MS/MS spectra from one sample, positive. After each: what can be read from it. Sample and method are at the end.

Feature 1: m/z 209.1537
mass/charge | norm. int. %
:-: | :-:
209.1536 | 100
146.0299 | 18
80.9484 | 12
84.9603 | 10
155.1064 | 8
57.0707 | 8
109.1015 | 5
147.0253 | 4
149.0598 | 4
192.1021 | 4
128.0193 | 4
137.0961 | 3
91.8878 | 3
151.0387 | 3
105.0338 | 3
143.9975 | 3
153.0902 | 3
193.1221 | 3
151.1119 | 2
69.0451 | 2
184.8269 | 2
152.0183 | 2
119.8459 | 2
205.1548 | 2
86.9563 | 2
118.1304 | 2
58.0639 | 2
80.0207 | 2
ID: The ion is C13H21O2+. A better scan would help confirm this. It comes off at 4.9 min.

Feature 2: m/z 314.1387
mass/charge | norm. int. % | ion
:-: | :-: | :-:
268.0968 | 100 | C16H14NO3+
286.1072 | 50 | 
81.0705 | 25 | C6H9+
155.1433 | 23 | 
71.0862 | 21 | C5H11+
279.2319 | 20 | 
57.0707 | 20 | C4H9+
95.0861 | 19 | C7H11+
269.1001 | 18 | 
287.1108 | 12 | 
109.1016 | 12 | C8H13+
261.2214 | 12 | 
125.0963 | 11 | C8H13O+
90.9772 | 10 | 
121.1015 | 10 | C9H13+
67.0550 | 10 | C5H7+
296.2587 | 10 | 
251.2372 | 9 | 
83.0860 | 9 | C6H11+
280.2346 | 8 | 
64.9781 | 8 | 
79.0549 | 8 | C6H7+
107.0858 | 7 | C8H11+
183.1380 | 7 | 
93.0705 | 7 | C7H9+
123.1171 | 7 | C9H15+
97.1017 | 6 | C7H13+
149.0598 | 6 | C9H9O2+
85.1017 | 6 | C6H13+
141.1277 | 6 | 
69.0706 | 5 | C5H9+
158.1177 | 5 | 
85.0653 | 5 | C5H9O+
157.0260 | 5 | 
119.0860 | 4 | C9H11+
139.1119 | 4 | C9H15O+
ID: [M+H]+ of C18H19NO4; best candidate, uncertain: Coumarin 314, CCOC(=O)c1cc2cc3c4c(c2oc1=O)CCCN4CCC3. It comes off at 4.9 min.
Ranked candidates for C18H19NO4 [M+H]+: Coumarin 314, CCOC(=O)c1cc2cc3c4c(c2oc1=O)CCCN4CCC3: 0.59 | CCOC(=O)c1ccc(N2C(=O)C3CC=C(C)CC3C2=O)cc1: 0.03 | none of these: 0.38

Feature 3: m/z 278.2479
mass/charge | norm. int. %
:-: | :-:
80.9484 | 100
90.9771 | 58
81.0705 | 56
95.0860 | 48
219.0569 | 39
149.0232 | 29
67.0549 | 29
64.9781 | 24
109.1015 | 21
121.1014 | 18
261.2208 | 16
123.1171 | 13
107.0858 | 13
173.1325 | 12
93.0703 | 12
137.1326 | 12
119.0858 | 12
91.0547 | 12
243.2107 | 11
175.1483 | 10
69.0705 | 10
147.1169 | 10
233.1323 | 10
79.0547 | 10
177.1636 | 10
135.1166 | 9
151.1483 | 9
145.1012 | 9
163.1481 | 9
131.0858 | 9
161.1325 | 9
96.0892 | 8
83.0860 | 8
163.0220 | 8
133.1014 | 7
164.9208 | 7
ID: Best ion formula, uncertain: C18H32NO+. It comes off at 4.9 min.

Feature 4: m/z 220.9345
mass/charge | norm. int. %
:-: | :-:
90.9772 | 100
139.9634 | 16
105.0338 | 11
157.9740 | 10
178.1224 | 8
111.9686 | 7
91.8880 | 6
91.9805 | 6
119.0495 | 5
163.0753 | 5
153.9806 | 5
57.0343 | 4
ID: Reads as inorganic or metal-containing ion. It comes off at 4.9 min.

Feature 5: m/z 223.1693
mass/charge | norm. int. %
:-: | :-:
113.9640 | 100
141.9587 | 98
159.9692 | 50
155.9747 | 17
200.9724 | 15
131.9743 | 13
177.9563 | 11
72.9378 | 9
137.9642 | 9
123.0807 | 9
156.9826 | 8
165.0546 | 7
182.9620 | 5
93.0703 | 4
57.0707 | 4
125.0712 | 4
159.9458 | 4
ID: Likely formula C14H22O2 ([M+H]+, ion C14H23O2+). Some main peaks are unassigned, so the spectrum may be mixed. It comes off at 5.0 min.

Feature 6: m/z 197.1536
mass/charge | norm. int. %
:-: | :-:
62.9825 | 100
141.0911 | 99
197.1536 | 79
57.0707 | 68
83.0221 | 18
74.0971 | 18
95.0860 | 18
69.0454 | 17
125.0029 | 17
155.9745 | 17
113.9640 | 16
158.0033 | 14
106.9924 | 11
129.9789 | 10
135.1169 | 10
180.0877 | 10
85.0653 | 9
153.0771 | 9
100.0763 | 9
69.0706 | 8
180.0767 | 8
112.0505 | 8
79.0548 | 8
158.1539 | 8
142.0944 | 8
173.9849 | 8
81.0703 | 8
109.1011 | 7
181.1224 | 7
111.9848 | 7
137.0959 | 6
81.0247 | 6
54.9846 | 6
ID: Likely formula C12H20O2 ([M+H]+, ion C12H21O2+). It comes off at 5.0 min.

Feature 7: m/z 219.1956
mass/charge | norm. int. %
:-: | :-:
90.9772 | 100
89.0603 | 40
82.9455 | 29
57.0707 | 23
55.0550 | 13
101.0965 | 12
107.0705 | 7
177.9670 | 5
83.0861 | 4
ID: Best ion formula, uncertain: C12H27O3+. Some main peaks are unassigned, so the spectrum may be mixed. It comes off at 5.0 min.

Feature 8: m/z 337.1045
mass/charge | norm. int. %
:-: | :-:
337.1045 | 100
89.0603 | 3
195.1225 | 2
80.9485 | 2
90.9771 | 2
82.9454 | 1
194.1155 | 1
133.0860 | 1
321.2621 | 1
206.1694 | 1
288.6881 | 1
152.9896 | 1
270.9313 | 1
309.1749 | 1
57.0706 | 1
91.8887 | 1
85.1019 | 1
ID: Best ion formula, uncertain: C18H18NaO5+. A better scan would help confirm this. It comes off at 5.0 min.

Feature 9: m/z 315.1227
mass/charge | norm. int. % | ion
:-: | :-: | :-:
149.0598 | 100 | C9H9O2+ (piece *CCOC(=O)c1ccccc1)
105.0339 | 15 | C7H5O+ benzoyl
150.0630 | 9 | 
268.0972 | 7 | 
286.1073 | 5 | 
ID: [M+H]+ of C18H18O5, probably Diethylene glycol dibenzoate, O=C(OCCOCCOC(=O)c1ccccc1)c1ccccc1. It comes off at 5.0 min.
Ranked candidates for C18H18O5 [M+H]+: Diethylene glycol dibenzoate, O=C(OCCOCCOC(=O)c1ccccc1)c1ccccc1: 0.82 | none of these: 0.18

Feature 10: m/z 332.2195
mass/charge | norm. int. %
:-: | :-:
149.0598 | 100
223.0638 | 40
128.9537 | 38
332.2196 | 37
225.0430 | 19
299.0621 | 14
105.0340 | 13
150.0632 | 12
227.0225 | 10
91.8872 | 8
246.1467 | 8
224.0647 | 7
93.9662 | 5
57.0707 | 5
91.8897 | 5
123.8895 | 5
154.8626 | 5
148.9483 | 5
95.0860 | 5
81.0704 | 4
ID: Reads as metal adduct ion. It comes off at 5.0 min.

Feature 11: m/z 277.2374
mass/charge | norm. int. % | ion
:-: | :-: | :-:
89.0603 | 100 | 
80.9485 | 76 | 
71.0862 | 31 | C5H11+
64.9782 | 31 | 
90.9772 | 29 | 
151.0968 | 27 | C6H15O4+
57.0707 | 26 | C4H9+
219.0569 | 25 | 
149.0235 | 24 | 
81.0705 | 20 | C6H9+
95.0861 | 19 | C7H11+
85.1019 | 17 | C6H13+
233.1332 | 14 | 
133.0861 | 12 | 
243.2104 | 12 | 
91.0548 | 12 | C7H7+
121.1014 | 11 | C9H13+
261.2214 | 11 | 
157.0493 | 11 | 
107.0857 | 10 | C8H11+
107.0707 | 9 | C4H11O3+
173.1325 | 9 | 
67.0551 | 8 | C5H7+
149.1333 | 8 | C11H17+
105.0706 | 8 | C8H9+
109.1013 | 8 | C8H13+
147.1173 | 7 | C11H15+
91.8869 | 7 | 
123.0806 | 7 | C8H11O+
210.9066 | 7 | 
55.0551 | 6 | C4H7+
93.0704 | 6 | C7H9+
136.0498 | 6 | 
59.0530 | 5 | 
63.9891 | 5 | 
ID: [M+H]+ of C15H32O4; best candidate, uncertain: 2-[2-(2-nonoxyethoxy)ethoxy]ethanol, CCCCCCCCCOCCOCCOCCO. Likely class: Organooxygen compounds. It comes off at 5.1 min.
Ranked candidates for C15H32O4 [M+H]+: 2-[2-(2-nonoxyethoxy)ethoxy]ethanol, CCCCCCCCCOCCOCCOCCO: 0.67 | none of these: 0.33

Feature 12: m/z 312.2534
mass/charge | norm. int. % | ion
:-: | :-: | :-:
268.0968 | 100 | 
57.0707 | 70 | C4H9+
286.1075 | 45 | 
81.0706 | 34 | C6H9+
248.9003 | 34 | 
277.2167 | 30 | C18H29O2+
90.9772 | 29 | 
179.1431 | 26 | C12H19O+
127.1120 | 25 | C8H15O+
67.0550 | 24 | C5H7+
169.1224 | 22 | C10H17O2+
109.1016 | 22 | C8H13+
186.1491 | 18 | C10H20NO2+
187.1329 | 15 | C10H19O3+
168.1389 | 15 | C10H18NO+
151.1117 | 14 | C10H15O+
69.0706 | 13 | C5H9+
123.1171 | 12 | C9H15+
95.0861 | 12 | C7H11+
133.1015 | 12 | C10H13+
93.0704 | 12 | C7H9+
107.0862 | 11 | C8H11+
121.1018 | 10 | C9H13+
125.0962 | 10 | C8H13O+
107.9672 | 10 | 
71.0863 | 9 | C5H11+
259.2049 | 9 | 
95.0496 | 9 | C6H7O+
85.0655 | 8 | C5H9O+
155.1068 | 7 | C9H15O2+
70.9315 | 7 | 
119.0857 | 7 | C9H11+
230.8894 | 7 | 
91.0547 | 7 | C7H7+
204.9563 | 7 | 
166.8431 | 7 | 
ID: Likely formula C18H30O3 ([M+NH4]+, ion C18H34NO3+). It comes off at 5.1 min.

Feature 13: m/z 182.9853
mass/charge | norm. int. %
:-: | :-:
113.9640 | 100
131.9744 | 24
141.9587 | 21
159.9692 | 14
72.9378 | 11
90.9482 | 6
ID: Reads as inorganic or metal-containing ion. It comes off at 5.1 min.

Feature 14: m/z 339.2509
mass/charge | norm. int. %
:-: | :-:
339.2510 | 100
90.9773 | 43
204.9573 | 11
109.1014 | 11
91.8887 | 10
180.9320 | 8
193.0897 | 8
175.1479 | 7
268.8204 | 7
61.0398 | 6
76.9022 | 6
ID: The ion is C18H36NaO4+. A better scan would help confirm this. It comes off at 5.1 min.

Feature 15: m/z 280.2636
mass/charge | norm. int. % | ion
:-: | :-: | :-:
81.0705 | 100 | C6H9+
95.0860 | 91 | C7H11+
69.0706 | 71 | C5H9+
109.1016 | 63 | C8H13+
83.0862 | 55 | C6H11+
97.1017 | 44 | C7H13+
67.0550 | 40 | C5H7+
263.2370 | 38 | C18H31O+
55.0551 | 36 | C4H7+
245.2263 | 36 | C18H29+
57.0707 | 34 | C4H9+
121.1014 | 32 | C9H13+
133.1013 | 27 | C10H13+
280.2635 | 26 | precursor
123.1171 | 25 | C9H15+
107.0860 | 24 | C8H11+
93.0705 | 23 | C7H9+
90.9771 | 21 | 
119.0859 | 21 | C9H11+
135.1168 | 18 | C10H15+
137.1325 | 17 | C10H17+
147.1169 | 16 | C11H15+
71.0862 | 16 | C5H11+
161.1327 | 16 | 
149.1326 | 16 | C11H17+
111.1173 | 15 | C8H15+
82.9455 | 15 | 
163.1482 | 14 | C12H19+
97.0653 | 14 | C6H9O+
105.0703 | 14 | C8H9+
85.1018 | 13 | C6H13+
60.0452 | 13 | C2H6NO+
79.0548 | 13 | C6H7+
84.0813 | 13 | C5H10N+
114.0918 | 12 | C6H12NO+
91.0548 | 12 | C7H7+
ID: A weak lead: FA 18:2 amide, C18H33NO, [M+H]+. It comes off at 5.1 min.

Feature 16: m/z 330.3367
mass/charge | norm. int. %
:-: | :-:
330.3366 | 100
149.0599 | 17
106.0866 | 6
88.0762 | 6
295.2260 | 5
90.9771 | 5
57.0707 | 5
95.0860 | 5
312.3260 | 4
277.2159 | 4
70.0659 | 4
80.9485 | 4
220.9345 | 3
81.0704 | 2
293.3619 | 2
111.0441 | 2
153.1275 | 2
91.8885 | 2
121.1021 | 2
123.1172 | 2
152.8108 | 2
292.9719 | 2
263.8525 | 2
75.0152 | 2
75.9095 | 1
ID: The ion is C20H44NO2+. It comes off at 5.1 min.

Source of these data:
Acquired on: Q Exactive
Study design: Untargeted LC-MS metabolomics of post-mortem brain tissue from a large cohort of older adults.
Run type: standard
Material: standard mix
Project: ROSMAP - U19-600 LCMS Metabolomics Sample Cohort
